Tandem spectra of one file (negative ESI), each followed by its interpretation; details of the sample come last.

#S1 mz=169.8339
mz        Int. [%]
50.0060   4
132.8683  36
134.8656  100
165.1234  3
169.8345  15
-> Likely inorganic or metal-containing ion. Retention 1.8 min. Energy setting: 77.

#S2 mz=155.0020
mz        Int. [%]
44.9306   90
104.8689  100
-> Best ion formula, uncertain: C3H7O5S-. This scan alone may not settle the call. Retention 1.8 min. Energy setting: 77.

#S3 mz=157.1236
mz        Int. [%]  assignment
59.0139   69        C2H3O2- loss of C7H14
63.9898   8
112.9227  12
113.9062  9
157.1238  100       C9H17O2- (precursor)
-> Ion C9H17O2-, likely [M-H]- of C9H18O2; structure open. The spectrum may be mixed. Retention 1.8 min. Energy setting: 77.
Possible structures for C9H18O2 [M-H]- (probability): Heptyl acetate, CCCCCCCOC(C)=O, p=0.28 | something else, p=0.72

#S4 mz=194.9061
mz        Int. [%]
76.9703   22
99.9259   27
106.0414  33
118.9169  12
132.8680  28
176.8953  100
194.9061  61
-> Likely inorganic or metal-containing ion. Retention 1.8 min. Energy setting: 77.

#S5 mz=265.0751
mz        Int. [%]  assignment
59.0139   100       C2H3O2-
79.9577   20
96.9600   49        HO4S-
252.1112  6
-> Best ion formula, uncertain: C10H17O6S-. This scan alone may not settle the call. Retention 1.8 min. Energy setting: 77.

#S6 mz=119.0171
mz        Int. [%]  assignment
59.9677   6
60.9753   10        CHOS- loss of C3H6O
76.9702   51        CHO2S- loss of C3H6
92.9085   4
101.0072  8         C4H5OS- loss of H2O
119.0171  100       C4H7O2S- (precursor)
-> Best ion formula, uncertain: C4H7O2S-. Class: Sulfonyls. Retention 1.8 min. Energy setting: 77.

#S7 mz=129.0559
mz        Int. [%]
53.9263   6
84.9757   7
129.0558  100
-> Composition C6H9O3-; not identified further. This scan alone may not settle the call. Retention 1.8 min. Energy setting: 77.

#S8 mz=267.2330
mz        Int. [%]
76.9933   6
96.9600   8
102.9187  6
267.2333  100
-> Best ion formula, uncertain: C17H31O2-. May be an in-source fragment. Retention 1.8 min. Energy setting: 77.

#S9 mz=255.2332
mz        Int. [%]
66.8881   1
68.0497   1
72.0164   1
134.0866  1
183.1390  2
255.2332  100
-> Composition C16H31O2-; not identified further. May be an in-source fragment. Retention 1.8 min. Energy setting: 77.

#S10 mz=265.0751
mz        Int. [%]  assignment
59.0140   100       C2H3O2-
61.9885   6
79.9575   11
96.9601   45        HO4S-
-> Ion C10H17O6S-, likely [M-H]- of C10H18O6S; structure open. This scan alone may not settle the call. Retention 1.8 min. Energy setting: 77.

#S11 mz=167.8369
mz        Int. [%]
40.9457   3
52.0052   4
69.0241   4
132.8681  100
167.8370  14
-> Likely inorganic or metal-containing ion. Retention 1.8 min. Energy setting: 77.

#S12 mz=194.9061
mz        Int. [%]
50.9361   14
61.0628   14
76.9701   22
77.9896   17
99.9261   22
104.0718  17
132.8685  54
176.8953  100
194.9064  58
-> Likely inorganic or metal-containing ion. This scan alone may not settle the call. Retention 1.8 min. Energy setting: 77.

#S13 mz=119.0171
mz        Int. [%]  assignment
59.9675   11
60.9754   14        CHOS- loss of C3H6O
76.9702   60        CHO2S- loss of C3H6
119.0172  100       C4H7O2S- (precursor)
-> Best ion formula, uncertain: C4H7O2S-. Class: Sulfonyls. Retention 1.8 min. Energy setting: 77.

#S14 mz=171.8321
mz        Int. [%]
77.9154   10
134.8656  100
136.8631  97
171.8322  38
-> Likely inorganic or metal-containing ion. This scan alone may not settle the call. Retention 1.9 min. Energy setting: 77.

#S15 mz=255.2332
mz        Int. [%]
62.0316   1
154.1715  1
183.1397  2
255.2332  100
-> Composition C16H31O2-; not identified further. May be an in-source fragment. Retention 1.9 min. Energy setting: 77.

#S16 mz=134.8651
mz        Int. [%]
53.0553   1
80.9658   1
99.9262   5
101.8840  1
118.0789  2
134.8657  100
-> Likely inorganic or metal-containing ion. The spectrum may be mixed. Retention 1.9 min. Energy setting: 77.

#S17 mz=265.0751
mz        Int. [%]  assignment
59.0140   100       C2H3O2-
79.9574   9
96.9602   38        HO4S-
-> Ion C10H17O6S-, likely [M-H]- of C10H18O6S; structure open. This scan alone may not settle the call. Retention 1.9 min. Energy setting: 77.

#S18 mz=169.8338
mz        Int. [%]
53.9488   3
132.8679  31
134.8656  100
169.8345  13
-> Likely inorganic or metal-containing ion. This scan alone may not settle the call. Retention 1.9 min. Energy setting: 77.

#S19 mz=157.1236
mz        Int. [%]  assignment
59.0140   83        C2H3O2- loss of C7H14
78.8870   9
86.0949   9
140.9242  11
157.1237  100       C9H17O2- (precursor)
-> Ion C9H17O2-, likely [M-H]- of C9H18O2; structure open. The spectrum may be mixed. Retention 1.9 min. Energy setting: 77.
Possible structures for C9H18O2 [M-H]- (probability): Heptyl acetate, CCCCCCCOC(C)=O, p=0.30 | something else, p=0.70

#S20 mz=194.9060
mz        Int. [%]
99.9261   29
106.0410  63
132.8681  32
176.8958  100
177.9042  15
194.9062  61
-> Likely inorganic or metal-containing ion. Retention 1.9 min. Energy setting: 77.

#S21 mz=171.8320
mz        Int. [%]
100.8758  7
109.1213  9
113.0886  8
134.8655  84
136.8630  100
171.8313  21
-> Likely inorganic or metal-containing ion. This scan alone may not settle the call. Retention 1.9 min. Energy setting: 77.

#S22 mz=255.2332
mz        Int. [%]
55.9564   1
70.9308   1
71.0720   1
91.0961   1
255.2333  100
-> Composition C16H31O2-; not identified further. May be an in-source fragment. Retention 1.9 min. Energy setting: 77.

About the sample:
Organism or sample type: Escherichia coli
MS platform: Thermo Orbitrap Exploris 240
Sample: material: bacterial cell pellet; time: 4 h; strain: clinical isolate; treatment: untreated growth control
Project: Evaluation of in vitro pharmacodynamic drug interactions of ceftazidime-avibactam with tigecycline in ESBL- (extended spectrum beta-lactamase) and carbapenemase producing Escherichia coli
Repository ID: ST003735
